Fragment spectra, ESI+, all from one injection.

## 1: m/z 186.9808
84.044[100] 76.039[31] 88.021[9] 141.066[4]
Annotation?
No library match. No confident formula. Eluted at 179 s.

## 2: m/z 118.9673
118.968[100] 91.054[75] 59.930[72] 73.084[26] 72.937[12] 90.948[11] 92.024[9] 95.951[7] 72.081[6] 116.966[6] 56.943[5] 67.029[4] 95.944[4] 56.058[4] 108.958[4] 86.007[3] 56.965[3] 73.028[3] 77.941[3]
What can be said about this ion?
Reads as inorganic or metal-containing ion. Eluted at 180 s.

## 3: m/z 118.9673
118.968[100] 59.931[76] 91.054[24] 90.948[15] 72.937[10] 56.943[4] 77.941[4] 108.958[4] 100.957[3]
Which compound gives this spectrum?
Reads as inorganic or metal-containing ion. Eluted at 228 s.

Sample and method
Organism: Homo sapiens
Preparation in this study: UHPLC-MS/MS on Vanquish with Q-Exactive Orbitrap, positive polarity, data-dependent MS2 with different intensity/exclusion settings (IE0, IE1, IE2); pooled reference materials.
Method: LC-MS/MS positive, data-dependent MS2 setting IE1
Material: serum
Data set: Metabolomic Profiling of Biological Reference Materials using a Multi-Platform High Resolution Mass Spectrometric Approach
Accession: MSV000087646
